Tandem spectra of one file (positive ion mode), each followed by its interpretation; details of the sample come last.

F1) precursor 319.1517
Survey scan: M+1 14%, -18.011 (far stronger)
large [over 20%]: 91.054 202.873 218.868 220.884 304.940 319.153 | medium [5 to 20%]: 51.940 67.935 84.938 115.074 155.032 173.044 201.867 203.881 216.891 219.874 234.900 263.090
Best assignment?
Neutral losses: C4H8 to 263.090. Low-mass fragments fit 91.054 C7H7+. No formula scored well. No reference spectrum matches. tR 861 s. CE 32.

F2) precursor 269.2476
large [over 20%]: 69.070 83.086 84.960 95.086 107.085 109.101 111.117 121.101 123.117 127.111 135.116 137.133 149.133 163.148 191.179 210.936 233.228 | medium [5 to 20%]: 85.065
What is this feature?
Fragment formulas: 123.117 C9H15+, 109.101 C8H13+, 95.086 C7H11+, 69.070 C5H9+. Ion C17H33O2+, likely [M+H]+ of C17H32O2; structure open. (p = 0.83) The spectrum may be mixed. tR 862 s. CE 32.
Possible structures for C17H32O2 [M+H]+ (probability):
CC(O)CC1C(C)(O)CCC2C(C)(C)CCCC21C 0.16
not listed 0.84

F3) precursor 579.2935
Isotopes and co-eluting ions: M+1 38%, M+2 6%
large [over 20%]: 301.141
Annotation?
Ion formula probably C32H44NaO8+. A better scan would help confirm this. (p = 0.88). tR 864 s. CE 32.

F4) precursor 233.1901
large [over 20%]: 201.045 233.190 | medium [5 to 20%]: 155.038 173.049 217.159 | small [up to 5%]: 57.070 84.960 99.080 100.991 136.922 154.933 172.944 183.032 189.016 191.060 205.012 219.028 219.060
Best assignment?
Ion formula probably C16H25O+. The call may need more than this one scan. The spectrum may be mixed. tR 864 s. CE 32.

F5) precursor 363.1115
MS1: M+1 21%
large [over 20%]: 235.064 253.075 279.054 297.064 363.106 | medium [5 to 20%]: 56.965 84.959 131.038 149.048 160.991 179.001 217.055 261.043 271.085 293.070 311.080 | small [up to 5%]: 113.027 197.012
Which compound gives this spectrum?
Likely metal adduct ion. (p = 0.61). tR 864 s. CE 32.

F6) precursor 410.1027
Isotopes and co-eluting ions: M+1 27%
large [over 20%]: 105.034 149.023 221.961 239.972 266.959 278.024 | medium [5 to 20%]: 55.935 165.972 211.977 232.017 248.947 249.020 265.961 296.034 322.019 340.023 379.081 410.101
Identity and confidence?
Ranked ion formulas (unconfirmed): C17H20N3O7S+, score 0.18. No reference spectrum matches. tR 864 s. CE 32.

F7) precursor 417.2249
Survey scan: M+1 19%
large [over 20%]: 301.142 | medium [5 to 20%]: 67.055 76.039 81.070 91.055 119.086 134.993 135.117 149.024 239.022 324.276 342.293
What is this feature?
Ion C22H34NaO6+, likely [M+Na]+ of C22H34O6; structure open. A better scan would help confirm this. (p = 0.71). tR 864 s. CE 32.

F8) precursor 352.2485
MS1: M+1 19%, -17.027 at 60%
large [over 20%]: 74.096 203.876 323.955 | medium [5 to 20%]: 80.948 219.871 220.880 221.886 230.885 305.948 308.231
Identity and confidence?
Ion formula probably C20H34NO4+. tR 865 s. CE 32.

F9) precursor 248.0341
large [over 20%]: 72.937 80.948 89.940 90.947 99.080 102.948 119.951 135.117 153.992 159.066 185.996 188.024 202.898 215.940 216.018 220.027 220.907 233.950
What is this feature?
Likely inorganic or metal-containing ion. A better scan would help confirm this. (p = 0.78) The spectrum may be mixed. tR 865 s. CE 32.

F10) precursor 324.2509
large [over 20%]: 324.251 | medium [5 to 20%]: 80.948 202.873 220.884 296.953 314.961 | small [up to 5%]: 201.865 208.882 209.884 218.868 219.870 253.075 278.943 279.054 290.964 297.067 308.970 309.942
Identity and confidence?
Composition C17H35NNaO3+; not identified further. Another ion of the same compound would help confirm this. The spectrum may be mixed. tR 865 s. CE 32.

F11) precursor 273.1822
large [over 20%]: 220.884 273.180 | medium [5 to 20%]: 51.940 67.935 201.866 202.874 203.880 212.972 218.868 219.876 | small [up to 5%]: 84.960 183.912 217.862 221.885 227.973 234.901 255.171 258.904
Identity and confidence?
Likely inorganic or metal-containing ion. (p = 0.80) The spectrum may be mixed. tR 866 s. CE 32.

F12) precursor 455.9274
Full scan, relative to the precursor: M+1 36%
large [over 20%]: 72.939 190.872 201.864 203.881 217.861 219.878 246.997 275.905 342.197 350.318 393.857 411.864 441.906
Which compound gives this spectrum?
Likely inorganic or metal-containing ion. (p = 0.80). tR 866 s. CE 32.

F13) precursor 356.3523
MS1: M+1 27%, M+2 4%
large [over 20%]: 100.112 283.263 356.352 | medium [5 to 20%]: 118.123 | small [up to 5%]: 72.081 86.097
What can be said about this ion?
[M+H]+ of C22H45NO2; probably 2-(diethylamino)ethyl hexadecanoate, CCCCCCCCCCCCCCCC(=O)OCCN(CC)CC or a near isomer. Class: Fatty Acyls. (p = 0.74). tR 867 s. CE 32.
Possible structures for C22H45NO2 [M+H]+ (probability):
2-(diethylamino)ethyl hexadecanoate, CCCCCCCCCCCCCCCC(=O)OCCN(CC)CC 0.74
not listed 0.26

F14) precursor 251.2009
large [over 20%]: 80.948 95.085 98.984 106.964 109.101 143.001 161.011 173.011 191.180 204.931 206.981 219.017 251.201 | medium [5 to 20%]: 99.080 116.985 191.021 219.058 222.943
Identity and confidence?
Neutral losses: C2H4O2 to 191.180. Composition C16H27O2+; not identified further. Another ion of the same compound would help confirm this. Much of the strong signal is not assigned to this ion. The spectrum may be mixed. tR 868 s. CE 32.

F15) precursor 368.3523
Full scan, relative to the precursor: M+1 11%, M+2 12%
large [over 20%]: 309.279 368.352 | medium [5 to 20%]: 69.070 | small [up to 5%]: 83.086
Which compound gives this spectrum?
Neutral losses: C3H9N to 309.279. A weak lead: FA 18:1 ester of choline, C23H46NO2, [M]+. (p = 0.65). tR 868 s. CE 32.

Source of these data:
Organism: Homo sapiens
MS platform: Thermo Q Exactive HF-X Orbitrap
Sample metadata: run type: standard; material: NIST SRM 1950 blood plasma; chromatography: Reversed phase; Acquity UPLC HSS T3 C18 (100 x 2.1mm, 1.8um)
Study: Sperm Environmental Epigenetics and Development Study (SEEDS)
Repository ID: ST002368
